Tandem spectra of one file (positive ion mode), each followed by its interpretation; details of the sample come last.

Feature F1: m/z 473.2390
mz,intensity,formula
360.192,3,
259.144,6,C15H19N2O2+
249.123,15,C13H17N2O3+
233.128,4,
232.097,4,
199.144,9,C10H19N2O2+
182.117,6,C10H16NO2+
146.060,6,C9H8NO+
131.049,6,C9H7O+
120.081,100,C8H10N+
102.055,4,C4H8NO2+
97.065,3,
86.096,89,C5H12N+
86.060,7,C4H8NO+
Result: Best ion formula, uncertain: C24H33N4O6+. This spectrum alone may not be enough to confirm it. RT = 187 s

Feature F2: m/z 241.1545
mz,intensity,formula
241.156,15,precursor
181.121,5,
163.112,5,C11H15O+ (loss of CH6N2O2)
153.127,4,C10H17O+ (loss of C2H4N2O2)
130.086,100,C6H12NO2+
121.101,5,C9H13+
111.044,5,C6H7O2+
107.086,4,
98.060,58,C5H8NO+
95.086,5,C7H11+
93.070,5,C7H9+
91.054,6,C7H7+
84.081,4,C5H10N+
81.070,4,C6H9+
Result: Best ion formula, uncertain: C12H21N2O3+. RT = 186 s

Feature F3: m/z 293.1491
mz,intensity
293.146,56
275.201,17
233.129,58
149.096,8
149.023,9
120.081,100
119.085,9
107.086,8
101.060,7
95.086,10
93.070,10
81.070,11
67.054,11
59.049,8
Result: Losses from the precursor: C2H4O2 to 233.129. Formula candidates: C15H21N2O4+, score 0.86. If right, neutral C15H20N2O4, [M+H]+. Under C15H21N2O4+: main product ions: 233.129 C13H17N2O2+, 149.096 C10H13O+, 149.023 C8H5O3+, 120.081 C8H10N+, 119.085 C9H11+, 107.086 C8H11+, 101.060 C5H9O2+, 95.086 C7H11+, 93.070 C7H9+, 81.070 C6H9+, 67.054 C5H7+, 59.049 C3H7O+. RT = 199 s

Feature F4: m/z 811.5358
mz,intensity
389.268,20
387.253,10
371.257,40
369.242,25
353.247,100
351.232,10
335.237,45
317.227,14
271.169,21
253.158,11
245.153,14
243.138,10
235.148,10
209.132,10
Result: Not annotated. RT = 193 s

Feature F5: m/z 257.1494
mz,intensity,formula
234.096,33,
233.092,7,
206.064,9,
188.054,4,
179.107,4,
165.091,4,C10H13O2+ (loss of C2H8N2O2)
149.035,5,
144.102,100,C7H14NO2+
119.086,4,C9H11+
102.055,6,C4H8NO2+
93.037,5,
88.039,81,C3H6NO2+
86.060,22,C4H8NO+
69.070,6,C5H9+
Result: Best ion formula, uncertain: C12H21N2O4+. RT = 177 s

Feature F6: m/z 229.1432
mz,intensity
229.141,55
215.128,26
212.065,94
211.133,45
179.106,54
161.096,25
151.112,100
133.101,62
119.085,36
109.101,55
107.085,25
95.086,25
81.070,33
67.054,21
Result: Losses from the precursor: H2O to 211.133. Fragments with one fitting formula: 151.112 C10H15O+, 109.101 C8H13+, 107.085 C8H11+, 95.086 C7H11+, 81.070 C6H9+, 67.054 C5H7+. RT = 198 s

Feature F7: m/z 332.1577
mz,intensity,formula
332.158,71,precursor
265.143,17,
251.127,11,C14H19O4+ (loss of CH4N3Na)
247.105,100,C11H16N2NaO3+ (loss of C4H7NO)
233.117,15,C14H17O3+ (loss of CH6N3NaO)
205.122,9,C13H17O2+
187.112,9,C13H15O+
159.117,5,C12H15+
111.044,7,C6H7O2+
95.085,6,C7H11+
86.097,6,C5H12N+
85.065,5,C5H9O+
81.070,7,C6H9+
68.019,5,
Result: Best ion formula, uncertain: C15H23N3NaO4+. RT = 189 s

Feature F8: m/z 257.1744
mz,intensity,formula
257.172,33,precursor
225.148,52,C13H21O3+ (loss of CH4O)
221.154,52,C14H21O2+ (loss of 2 H2O)
193.122,80,C12H17O2+ (loss of C2H8O2)
175.148,36,C13H19+ (loss of CH6O4)
175.112,56,C12H15O+ (loss of C2H10O3)
161.132,33,C12H17+ (loss of C2H8O4)
147.117,100,C11H15+
133.101,36,C10H13+
119.085,50,C9H11+
105.070,31,C8H9+
95.085,47,C7H11+
91.054,34,C7H7+
81.070,56,C6H9+
Result: C14H25O4+; most likely C14H24O4 as [M+H]+. No structure assigned. RT = 196 s

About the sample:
Source given for the study: community of bacterial strains
MS platform: Q Exactive Plus
Study design: Bacterial strains were isolated from the Neptune's Cup sponge Cliona patera, grown in marine broth and extracted with ethyl acetate. Extracts of quorum sensing inhibitory strains were profiled by LC-MS/MS molecular networking to compare their chemistry.
Method: Q Exactive Plus, C18, positive mode
Material: bacterial culture ethyl acetate extract
Extract: ethyl acetate
Setting: sponge inner cup
Medium: marine broth
Data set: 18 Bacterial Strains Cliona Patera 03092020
